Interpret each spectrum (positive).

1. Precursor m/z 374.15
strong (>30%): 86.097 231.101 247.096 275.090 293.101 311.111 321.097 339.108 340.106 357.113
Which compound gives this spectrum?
By mass alone: 86.097 C5H12N+. Commonly read as 86.097 (leucine or isoleucine immonium), though other structures fit. Formula: undetermined. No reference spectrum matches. Retention 2.0 min.

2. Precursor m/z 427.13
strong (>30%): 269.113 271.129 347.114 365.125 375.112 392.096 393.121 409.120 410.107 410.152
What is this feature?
Formula: undetermined. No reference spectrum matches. Retention 2.0 min.

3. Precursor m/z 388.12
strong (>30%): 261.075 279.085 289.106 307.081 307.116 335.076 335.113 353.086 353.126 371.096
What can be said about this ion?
Formula: undetermined. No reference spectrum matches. Retention 1.8 min.

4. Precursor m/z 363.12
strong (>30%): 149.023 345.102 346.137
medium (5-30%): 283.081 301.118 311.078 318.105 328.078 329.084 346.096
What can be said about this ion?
Formula: undetermined. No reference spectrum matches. Retention 1.8 min.

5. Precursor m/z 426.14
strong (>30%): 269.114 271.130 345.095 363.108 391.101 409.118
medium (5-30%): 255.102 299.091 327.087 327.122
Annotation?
Formula: undetermined. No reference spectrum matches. Retention 2.2 min.

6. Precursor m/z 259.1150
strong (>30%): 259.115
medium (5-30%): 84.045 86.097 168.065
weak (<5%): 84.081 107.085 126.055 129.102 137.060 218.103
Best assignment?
By mass alone: 129.102 C6H13N2O+, 126.055 C6H8NO2+, 107.085 C8H11+, 86.097 C5H12N+, 84.081 C5H10N+, 84.045 C4H6NO+. Commonly read as 86.097 (leucine or isoleucine immonium), 84.081 (lysine or pipecolate immonium), 84.045 (glutamate or glutamine fragment), though other structures fit. Formula: undetermined. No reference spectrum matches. Retention 2.1 min.

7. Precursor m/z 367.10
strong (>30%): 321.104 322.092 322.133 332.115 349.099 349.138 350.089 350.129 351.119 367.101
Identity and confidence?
Formula: undetermined. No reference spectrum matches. Retention 1.6 min.

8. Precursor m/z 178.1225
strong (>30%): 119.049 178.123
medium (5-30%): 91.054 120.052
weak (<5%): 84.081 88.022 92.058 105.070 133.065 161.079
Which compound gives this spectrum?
By mass alone: 91.054 C7H7+. Commonly read as 91.054 (benzyl or tropylium), though other structures fit. Formula: undetermined. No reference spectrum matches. Retention 2.0 min.

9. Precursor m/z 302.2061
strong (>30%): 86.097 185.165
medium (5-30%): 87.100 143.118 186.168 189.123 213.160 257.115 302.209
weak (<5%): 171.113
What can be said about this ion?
By mass alone: 143.118 C7H15N2O+, 86.097 C5H12N+. Commonly read as 86.097 (leucine or isoleucine immonium), though other structures fit. Formula: undetermined. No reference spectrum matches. Retention 2.2 min.

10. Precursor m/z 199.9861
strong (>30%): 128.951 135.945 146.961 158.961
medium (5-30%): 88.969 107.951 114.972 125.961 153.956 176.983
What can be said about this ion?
Reads as inorganic or metal-containing ion. (p = 0.80). Retention 1.7 min.

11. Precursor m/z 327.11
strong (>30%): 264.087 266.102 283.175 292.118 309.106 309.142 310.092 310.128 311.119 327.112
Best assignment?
Formula: undetermined. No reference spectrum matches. Retention 2.0 min.

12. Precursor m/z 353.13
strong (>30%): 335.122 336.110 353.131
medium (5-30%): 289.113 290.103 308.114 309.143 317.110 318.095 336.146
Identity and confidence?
Formula: undetermined. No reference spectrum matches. Retention 2.1 min.

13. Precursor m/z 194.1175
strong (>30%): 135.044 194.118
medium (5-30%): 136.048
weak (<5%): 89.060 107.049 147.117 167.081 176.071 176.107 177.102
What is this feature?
By mass alone: 107.049 C7H7O+. Formula: undetermined. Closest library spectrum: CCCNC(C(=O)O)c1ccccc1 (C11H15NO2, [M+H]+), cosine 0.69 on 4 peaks; too weak to name it. Retention 2.1 min.

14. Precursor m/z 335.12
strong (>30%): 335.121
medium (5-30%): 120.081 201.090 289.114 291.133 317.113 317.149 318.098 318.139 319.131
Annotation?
By mass alone: 120.081 C8H10N+. Commonly read as 120.081 (phenylalanine immonium), though other structures fit. Formula: undetermined. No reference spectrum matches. Retention 1.8 min.

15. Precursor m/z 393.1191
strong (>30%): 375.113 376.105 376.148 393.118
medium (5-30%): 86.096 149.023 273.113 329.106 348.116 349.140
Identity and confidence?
By mass alone: 86.096 C5H12N+. Commonly read as 86.096 (leucine or isoleucine immonium), though other structures fit. Formula: undetermined. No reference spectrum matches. Retention 2.0 min.

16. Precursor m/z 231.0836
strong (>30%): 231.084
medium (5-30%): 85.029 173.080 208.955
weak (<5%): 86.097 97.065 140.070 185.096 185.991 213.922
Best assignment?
By mass alone: 140.070 C7H10NO2+. Formula: undetermined. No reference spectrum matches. Retention 1.8 min.

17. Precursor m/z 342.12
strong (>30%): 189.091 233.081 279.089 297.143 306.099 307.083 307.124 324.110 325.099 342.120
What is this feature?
Formula: undetermined. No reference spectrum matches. Retention 1.7 min.

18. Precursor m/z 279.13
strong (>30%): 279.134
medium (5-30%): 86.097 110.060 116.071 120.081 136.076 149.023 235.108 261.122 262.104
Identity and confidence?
By mass alone: 136.076 C8H10NO+, 120.081 C8H10N+, 116.071 C5H10NO2+, 110.060 C6H8NO+, 86.097 C5H12N+. Commonly read as 136.076 (tyrosine immonium), 120.081 (phenylalanine immonium), 86.097 (leucine or isoleucine immonium), though other structures fit. Formula: undetermined. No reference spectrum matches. Retention 2.1 min.

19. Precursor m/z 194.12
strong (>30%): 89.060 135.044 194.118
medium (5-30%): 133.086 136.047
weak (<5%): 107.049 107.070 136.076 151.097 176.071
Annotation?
By mass alone: 89.060 C4H9O2+. Commonly read as 89.060 (polyethylene glycol unit), though other structures fit. Formula: undetermined. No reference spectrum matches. Retention 1.6 min.

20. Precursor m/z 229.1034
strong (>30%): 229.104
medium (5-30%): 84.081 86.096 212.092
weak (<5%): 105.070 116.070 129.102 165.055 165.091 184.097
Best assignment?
By mass alone: 105.070 C8H9+. Formula: undetermined. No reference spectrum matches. Retention 1.7 min.

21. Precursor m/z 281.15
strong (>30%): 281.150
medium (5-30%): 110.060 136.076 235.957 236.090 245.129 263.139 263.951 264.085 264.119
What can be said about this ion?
By mass alone: 136.076 C8H10NO+, 110.060 C6H8NO+. Commonly read as 136.076 (tyrosine immonium), though other structures fit. Formula: undetermined. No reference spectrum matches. Retention 2.1 min.

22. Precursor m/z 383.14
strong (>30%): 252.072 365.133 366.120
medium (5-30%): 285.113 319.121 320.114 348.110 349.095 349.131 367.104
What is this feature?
Formula: undetermined. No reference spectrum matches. Retention 2.1 min.

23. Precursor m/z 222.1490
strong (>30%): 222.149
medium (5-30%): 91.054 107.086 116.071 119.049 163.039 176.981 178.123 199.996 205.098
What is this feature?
By mass alone: 116.071 C5H10NO2+, 107.086 C8H11+, 91.054 C7H7+. Commonly read as 91.054 (benzyl or tropylium), though other structures fit. Formula: undetermined. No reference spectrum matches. Retention 2.1 min.

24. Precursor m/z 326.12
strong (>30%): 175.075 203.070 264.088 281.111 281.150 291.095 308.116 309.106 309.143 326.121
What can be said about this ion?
Formula: undetermined. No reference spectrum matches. Retention 1.7 min.

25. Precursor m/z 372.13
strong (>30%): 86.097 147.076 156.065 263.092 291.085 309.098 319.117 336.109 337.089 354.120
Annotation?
By mass alone: 147.076 C5H11N2O3+, 86.097 C5H12N+. Commonly read as 86.097 (leucine or isoleucine immonium), though other structures fit. Formula: undetermined. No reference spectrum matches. Retention 2.1 min.

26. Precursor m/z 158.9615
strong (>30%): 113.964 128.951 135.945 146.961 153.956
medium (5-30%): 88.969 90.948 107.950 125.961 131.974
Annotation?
Reads as inorganic or metal-containing ion. (p = 0.80). Retention 2.0 min.

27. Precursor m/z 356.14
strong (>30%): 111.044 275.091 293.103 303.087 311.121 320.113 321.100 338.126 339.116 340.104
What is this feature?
By mass alone: 111.044 C6H7O2+. Formula: undetermined. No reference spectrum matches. Retention 2.1 min.

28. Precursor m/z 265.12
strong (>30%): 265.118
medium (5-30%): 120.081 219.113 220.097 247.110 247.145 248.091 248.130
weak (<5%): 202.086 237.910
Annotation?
Likely calcium adduct ion: CaC10H22N2O2Na+. (p = 0.61). Retention 1.7 min.

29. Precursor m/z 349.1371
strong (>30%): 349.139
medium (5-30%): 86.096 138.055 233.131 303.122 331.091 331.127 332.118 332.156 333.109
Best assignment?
By mass alone: 138.055 C7H8NO2+, 86.096 C5H12N+. Commonly read as 86.096 (leucine or isoleucine immonium), though other structures fit. Formula: undetermined. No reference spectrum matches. Retention 2.0 min.

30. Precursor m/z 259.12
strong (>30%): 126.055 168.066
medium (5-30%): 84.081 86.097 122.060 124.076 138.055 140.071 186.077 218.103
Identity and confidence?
By mass alone: 140.071 C7H10NO2+, 138.055 C7H8NO2+, 124.076 C7H10NO+, 122.060 C7H8NO+, 86.097 C5H12N+, 84.081 C5H10N+. Commonly read as 86.097 (leucine or isoleucine immonium), though other structures fit. Formula: undetermined. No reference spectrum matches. Retention 2.2 min.

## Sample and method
Source given for the study: environmental samples
MS platform: Q Exactive
Preparation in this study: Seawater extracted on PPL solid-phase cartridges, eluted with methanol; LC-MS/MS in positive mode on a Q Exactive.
Method: positive mode
Material: seawater dissolved organic matter
Extract: PPL solid-phase extraction
Data set: Marine DOM Hawaii K-Bay Survey
